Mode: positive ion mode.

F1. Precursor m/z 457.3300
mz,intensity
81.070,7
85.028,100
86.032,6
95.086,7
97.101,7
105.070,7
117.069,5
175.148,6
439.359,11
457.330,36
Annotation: By mass alone: 117.069 C9H9+, 105.070 C8H9+, 97.101 C7H13+, 95.086 C7H11+, 85.028 C4H5O2+, 81.070 C6H9+. Formula candidates: C29H45O4+ (score 0.33, explains 67%). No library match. RT = 8.3 min

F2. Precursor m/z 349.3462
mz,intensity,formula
57.070,47,C4H9+
69.070,85,C5H9+
81.070,93,C6H9+
83.086,98,C6H11+
95.086,100,C7H11+
97.101,82,C7H13+
109.101,54,C8H13+
121.101,45,C9H13+
331.337,48,C24H43+ (loss of H2O)
349.346,79,C24H45O+ precursor
Annotation: A weak lead: FA 24:1, C24H46O2, [M+H-H2O]+. RT = 8.3 min

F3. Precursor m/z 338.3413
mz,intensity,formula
57.070,49,C4H9+
69.070,89,C5H9+
71.086,47,C5H11+
81.070,58,C6H9+
83.085,100,C6H11+
95.085,63,C7H11+
97.101,91,C7H13+
135.117,40,C10H15+
303.303,43,C22H39+ (loss of H2O + NH3)
338.342,98,C22H44NO+ precursor
Annotation: Likely formula C22H43NO ([M+H]+, ion C22H44NO+). Class: Fatty Acyls. RT = 8.3 min

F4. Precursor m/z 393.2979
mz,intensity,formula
67.055,26,C5H7+
69.070,29,C5H9+
81.070,25,C6H9+
83.086,28,C6H11+
93.070,10,C7H9+
95.085,28,C7H11+
97.101,23,C7H13+
109.101,10,C8H13+
121.101,20,C9H13+
393.298,100,C22H42NaO4+ precursor
Annotation: Likely formula C22H42O4 ([M+Na]+, ion C22H42NaO4+). RT = 8.5 min.
Possible structures for C22H42O4 [M+Na]+ (probability): Docosanedioate, O=C(O)CCCCCCCCCCCCCCCCCCCCC(=O)O (18%) | not listed (82%)

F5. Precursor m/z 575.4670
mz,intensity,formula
67.055,50,C5H7+
69.070,31,C5H9+
81.070,100,C6H9+
93.070,30,C7H9+
95.086,76,C7H11+
97.101,25,C7H13+
109.101,28,C8H13+
121.101,47,C9H13+
139.112,34,C9H15O+
279.231,28,C18H31O2+
Annotation: Best ion formula, uncertain: C36H63O5+. RT = 8.5 min

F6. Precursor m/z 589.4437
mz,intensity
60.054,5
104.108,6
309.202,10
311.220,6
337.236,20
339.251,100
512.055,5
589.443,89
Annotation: Formula candidates: C34H62NaO6+ (score 0.18, explains 74%). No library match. RT = 8.6 min

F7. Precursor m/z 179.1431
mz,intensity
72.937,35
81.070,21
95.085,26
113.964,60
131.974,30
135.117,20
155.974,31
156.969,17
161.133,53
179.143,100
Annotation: Ion formula C12H19O+; adduct and structure open. RT = 8.7 min

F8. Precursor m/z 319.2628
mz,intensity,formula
67.055,35,C5H7+
81.070,42,C6H9+
93.070,36,C7H9+
95.085,45,C7H11+
107.085,27,C8H11+
109.101,32,C8H13+
121.101,55,C9H13+ (loss of C12H22O2)
135.117,31,C10H15+ (loss of C11H20O2)
203.179,26,C15H23+ (loss of C6H12O2)
319.263,100,C21H35O2+ precursor
Annotation: A weak lead: FA 20:3;O methyl ester, C21H36O3, [M+H-H2O]+. RT = 8.7 min

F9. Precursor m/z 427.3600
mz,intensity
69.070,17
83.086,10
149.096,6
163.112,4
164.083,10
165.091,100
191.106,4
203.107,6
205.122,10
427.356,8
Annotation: By mass alone: 165.091 C10H13O2+, 149.096 C10H13O+, 83.086 C6H11+, 69.070 C5H9+. Formula candidates: C26H51O2S+ (score 0.46, explains 91%). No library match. RT = 8.8 min

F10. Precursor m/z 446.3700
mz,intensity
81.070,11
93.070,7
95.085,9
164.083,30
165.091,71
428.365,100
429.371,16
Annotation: By mass alone: 95.085 C7H11+, 93.070 C7H9+, 81.070 C6H9+. No formula scored well. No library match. RT = 8.8 min

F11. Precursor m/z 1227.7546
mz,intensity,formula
126.055,43,C6H8NO2+
138.055,13,C7H8NO2+
144.066,7,C6H10NO3+
186.075,11,C8H12NO4+
204.087,28,C8H14NO5+
264.268,100,C18H34N+
441.048,7,
520.510,25,
771.945,8,
1025.325,10,
Annotation: Tentatively CCCCCCCCCCCCCC=CC(O)C(COC1OC(CO)C(OC2OC(COC3OC(CO)C(O)C(O)C3NC(C)=O)C(O)C(OC3OC(CO)C(O)C(O)C3O)C2O)C(O)C1O)NC(=O)CCCCCCCCCCCCCCC or a related isomer (C60H110N2O23, [M+H]+). RT = 8.9 min.
Possible structures for C60H110N2O23 [M+H]+ (probability): Gb4Cer d18:1/16:0, CCCCCCCCCCCCCC=CC(O)C(COC1OC(CO)C(OC2OC(CO)C(OC3OC(CO)C(O)C(OC4OC(CO)C(O)C(O)C4NC(C)=O)C3O)C(O)C2O)C(O)C1O)NC(=O)CCCCCCCCCCCCCCC (22%) | iGb4Cer d18:1/16:0, CCCCCCCCCCCCCC=CC(O)C(COC1OC(CO)C(OC2OC(CO)C(O)C(OC3OC(CO)C(O)C(OC4OC(CO)C(O)C(O)C4NC(C)=O)C3O)C2O)C(O)C1O)NC(=O)CCCCCCCCCCCCCCC (4%) | CCCCCCCCCCCCCC=CC(O)C(COC1OC(CO)C(OC2OC(CO)C(OC3OC(CO)C(O)C(O)C3NC(C)=O)C(OC3OC(CO)C(O)C(O)C3O)C2O)C(O)C1O)NC(=O)CCCCCCCCCCCCCCC (4%) | CCCCCCCCCCCCCC=CC(O)C(COC1OC(CO)C(OC2OC(COC3OC(CO)C(O)C(O)C3NC(C)=O)C(O)C(OC3OC(CO)C(O)C(O)C3O)C2O)C(O)C1O)NC(=O)CCCCCCCCCCCCCCC (4%) | not listed (66%)

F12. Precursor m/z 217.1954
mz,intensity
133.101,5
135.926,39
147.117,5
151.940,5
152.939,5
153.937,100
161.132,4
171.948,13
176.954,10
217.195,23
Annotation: Best ion formula, uncertain: C16H25+. This spectrum alone may not be enough to confirm it. Some main peaks are unassigned, so the spectrum may be mixed. RT = 8.9 min

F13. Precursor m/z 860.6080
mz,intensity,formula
250.251,4,
262.252,100,C18H32N+
263.256,12,
264.268,3,
280.263,11,C18H34NO+
518.494,10,C34H64NO2+
Annotation: A weak lead: Hex2Cer 34:2;O2, C46H85NO13, [M+H]+. RT = 8.9 min

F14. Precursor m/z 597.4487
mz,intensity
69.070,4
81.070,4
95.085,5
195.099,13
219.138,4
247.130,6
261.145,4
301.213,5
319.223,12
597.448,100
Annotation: By mass alone: 95.085 C7H11+, 81.070 C6H9+, 69.070 C5H9+. No formula scored well. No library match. RT = 9.0 min

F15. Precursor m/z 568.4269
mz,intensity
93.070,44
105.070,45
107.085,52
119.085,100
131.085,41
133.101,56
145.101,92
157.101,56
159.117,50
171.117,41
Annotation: By mass alone: 171.117 C13H15+, 159.117 C12H15+, 157.101 C12H13+, 145.101 C11H13+, 133.101 C10H13+, 131.085 C10H11+, 119.085 C9H11+, 107.085 C8H11+, 105.070 C8H9+, 93.070 C7H9+. Formula candidates: C36H59NO2P+ (score 0.13, explains 100%). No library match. RT = 9.0 min

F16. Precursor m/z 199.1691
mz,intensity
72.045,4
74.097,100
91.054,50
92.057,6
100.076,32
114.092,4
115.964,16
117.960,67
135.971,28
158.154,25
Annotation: Likely formula C12H22O2 ([M+H]+, ion C12H23O2+). Some main peaks are unassigned, so the spectrum may be mixed. RT = 9.0 min

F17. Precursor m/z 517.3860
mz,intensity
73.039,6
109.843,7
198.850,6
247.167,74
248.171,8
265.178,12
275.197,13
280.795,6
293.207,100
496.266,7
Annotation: No formula scored well. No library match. RT = 9.0 min

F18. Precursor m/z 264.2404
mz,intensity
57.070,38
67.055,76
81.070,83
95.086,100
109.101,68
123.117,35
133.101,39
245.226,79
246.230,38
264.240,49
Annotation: By mass alone: 57.070 C4H9+. No formula scored well. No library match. RT = 9.1 min

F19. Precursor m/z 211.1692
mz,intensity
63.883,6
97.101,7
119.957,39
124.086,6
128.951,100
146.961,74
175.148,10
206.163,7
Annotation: Likely inorganic or metal-containing ion. RT = 9.2 min

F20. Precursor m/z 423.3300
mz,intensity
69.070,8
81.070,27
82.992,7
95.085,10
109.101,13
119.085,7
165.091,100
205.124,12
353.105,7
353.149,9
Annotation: By mass alone: 119.085 C9H11+, 109.101 C8H13+, 95.085 C7H11+, 81.070 C6H9+, 69.070 C5H9+. Formula candidates: C22H47O7+ (score 0.22, explains 56%). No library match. RT = 9.4 min

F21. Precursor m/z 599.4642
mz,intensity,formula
102.079,4,
177.879,5,
195.099,7,C9H16NaO3+
226.198,4,
301.216,5,C20H29O2+
319.224,20,C18H32NaO3+
321.239,27,C18H34NaO3+
421.994,5,
495.928,5,
599.464,100,C36H64NaO5+ precursor
Annotation: Likely formula C36H64O5 ([M+Na]+, ion C36H64NaO5+). RT = 9.5 min

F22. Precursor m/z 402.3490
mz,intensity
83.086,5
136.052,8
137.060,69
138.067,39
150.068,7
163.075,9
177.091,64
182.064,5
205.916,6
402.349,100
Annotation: By mass alone: 83.086 C6H11+. Formula candidates: C23H49NO2P+ (score 0.12, explains 79%). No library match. RT = 9.7 min

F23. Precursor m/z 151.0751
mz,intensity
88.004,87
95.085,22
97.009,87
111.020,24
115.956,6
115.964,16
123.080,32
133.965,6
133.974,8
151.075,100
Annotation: Best ion formula, uncertain: C9H11O2+. This spectrum alone may not be enough to confirm it. Some main peaks are unassigned, so the spectrum may be mixed. RT = 9.9 min

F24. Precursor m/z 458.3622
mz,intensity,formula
57.070,14,C4H9+
69.070,11,C5H9+
81.070,13,C6H9+
95.085,38,C7H11+
109.101,27,C8H13+
121.101,14,C9H13+
159.117,15,C12H15+
424.357,26,
442.367,100,
443.373,12,
Annotation: Best ion formula, uncertain: C29H48NO3+. RT = 10.1 min

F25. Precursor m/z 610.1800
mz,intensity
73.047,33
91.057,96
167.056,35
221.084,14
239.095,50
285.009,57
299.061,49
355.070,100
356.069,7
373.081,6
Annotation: Likely siloxane background ion. RT = 10.5 min

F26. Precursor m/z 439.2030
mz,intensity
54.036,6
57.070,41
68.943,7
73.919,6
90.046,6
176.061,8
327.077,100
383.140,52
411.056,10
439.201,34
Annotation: Likely formula C26H31O4P ([M+H]+, ion C26H32O4P+). RT = 10.6 min

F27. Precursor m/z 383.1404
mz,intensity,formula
57.070,18,C4H9+
327.078,100,C18H16O4P+ (loss of C4H8)
328.081,6,
357.892,4,
383.139,24,C22H24O4P+ precursor
Annotation: Tentatively (2-tert-butylphenyl) diphenyl phosphate, CC(C)(C)c1ccccc1OP(=O)(Oc1ccccc1)Oc1ccccc1 or a related isomer (C22H23O4P, [M+H]+). RT = 10.6 min.
Possible structures for C22H23O4P [M+H]+ (probability): (2-tert-butylphenyl) diphenyl phosphate, CC(C)(C)c1ccccc1OP(=O)(Oc1ccccc1)Oc1ccccc1 (31%) | (4-tert-butylphenyl) diphenyl phosphate, CC(C)(C)c1ccc(OP(=O)(Oc2ccccc2)Oc2ccccc2)cc1 (22%) | not listed (47%)

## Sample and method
Source: Homo sapiens
Mass spectrometer: Q Exactive
Material: blood plasma
Method: C18 positive mode Q Exactive
Extract: methanol-water (4:1)
Time: Visit1
Clinical group: sleep deprivation
Sampling clock time: 5:20
Title: ONR Primary - Human-Plasma
Tags: GNPS, metabolomics, sleep, humans
MassIVE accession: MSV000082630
